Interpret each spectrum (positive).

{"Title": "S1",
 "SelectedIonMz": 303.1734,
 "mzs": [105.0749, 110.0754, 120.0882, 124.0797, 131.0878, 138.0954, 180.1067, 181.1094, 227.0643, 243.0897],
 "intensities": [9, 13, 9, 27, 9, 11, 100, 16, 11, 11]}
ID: Best ion formula, uncertain: C17H23N2O3+. This scan alone may not settle the call. Much of the strong signal is not assigned to this ion. tR 229 s.

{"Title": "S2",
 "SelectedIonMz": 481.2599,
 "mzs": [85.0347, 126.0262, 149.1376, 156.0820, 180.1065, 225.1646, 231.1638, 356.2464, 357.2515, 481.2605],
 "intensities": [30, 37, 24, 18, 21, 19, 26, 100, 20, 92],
 "ann": ["", "", "", "C11H10N+", "C7H18NO2S+", "C17H21+", "", "C19H34NO5+", "", "C21H41N2O8S+ (precursor)"]}
ID: Likely formula C21H40N2O8S ([M+H]+, ion C21H41N2O8S+). Class: Fatty Acyls. This scan alone may not settle the call. tR 231 s.
Chance of each structure for C21H40N2O8S [M+H]+: C[N+](C)(C)CC(CC(=O)[O-])OC(=O)CCCCCCCCCCC(=O)NCCS(=O)(=O)O (in silico) (0.18); none of these (0.82)

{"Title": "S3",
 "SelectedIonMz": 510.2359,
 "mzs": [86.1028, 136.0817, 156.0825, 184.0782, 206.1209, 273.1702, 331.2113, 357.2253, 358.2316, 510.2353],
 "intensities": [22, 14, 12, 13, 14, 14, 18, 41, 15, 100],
 "ann": ["", "", "C11H10N+", "C12H10NO+", "", "C14H25O5+", "", "", "", "C26H37KN3O5+ (precursor)"]}
ID: Best ion formula, uncertain: C26H37KN3O5+. This ion alone may not settle the call. tR 233 s.

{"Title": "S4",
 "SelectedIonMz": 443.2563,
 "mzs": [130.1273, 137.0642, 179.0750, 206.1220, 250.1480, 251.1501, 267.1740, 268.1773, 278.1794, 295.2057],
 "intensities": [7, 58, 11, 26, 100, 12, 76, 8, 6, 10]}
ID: Likely formula C25H34N2O5 ([M+H]+, ion C25H35N2O5+). tR 236 s.

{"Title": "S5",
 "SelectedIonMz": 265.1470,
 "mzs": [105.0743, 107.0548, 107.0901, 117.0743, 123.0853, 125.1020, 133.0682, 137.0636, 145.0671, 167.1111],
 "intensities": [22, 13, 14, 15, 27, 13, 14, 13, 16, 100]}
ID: Best ion formula, uncertain: C15H21O4+. This scan alone may not settle the call. Much of the strong signal is not assigned to this ion. tR 237 s.

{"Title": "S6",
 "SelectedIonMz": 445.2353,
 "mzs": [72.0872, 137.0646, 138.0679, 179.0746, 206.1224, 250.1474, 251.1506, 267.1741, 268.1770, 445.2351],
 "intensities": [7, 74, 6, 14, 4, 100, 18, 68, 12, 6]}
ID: Tentatively JBIR-94, COc1cc(CCC(=O)NCCCCNC(=O)CCc2ccc(O)c(OC)c2)ccc1O (C24H32N2O6, [M+H]+). Class: Phenols. tR 238 s.
Chance of each structure for C24H32N2O6 [M+H]+: JBIR-94, COc1cc(CCC(=O)NCCCCNC(=O)CCc2ccc(O)c(OC)c2)ccc1O (0.67); none of these (0.33)

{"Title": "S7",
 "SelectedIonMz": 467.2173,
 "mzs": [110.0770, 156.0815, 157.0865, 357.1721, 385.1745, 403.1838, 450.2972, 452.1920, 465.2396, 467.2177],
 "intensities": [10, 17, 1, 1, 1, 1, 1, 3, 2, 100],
 "ann": ["", "C11H10N+", "", "", "", "C19H28N2NaO6+ loss of C5H4", "", "", "", "C24H32N2NaO6+ (precursor)"]}
ID: Best ion formula, uncertain: C24H32N2NaO6+. This ion alone may not settle the call. tR 239 s.

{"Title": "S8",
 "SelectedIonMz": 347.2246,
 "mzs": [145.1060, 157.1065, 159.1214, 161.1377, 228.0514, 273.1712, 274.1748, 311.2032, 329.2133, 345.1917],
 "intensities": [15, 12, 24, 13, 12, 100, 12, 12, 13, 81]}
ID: Best ion formula, uncertain: C21H31O4+. This ion alone may not settle the call. Much of the strong signal is not assigned to this ion. tR 240 s.

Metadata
Organism or sample type: Mus musculus
MS platform: impact
Sample metadata: material: feces; time: day 0 post-infection; health: healthy; treatment: uninfected control; latitude and longitude as deposited: 32.84 N, 117.26 W; method: LC-MS C18 positive ESI, maXis Impact; extract: 50% methanol; infection phase: pre
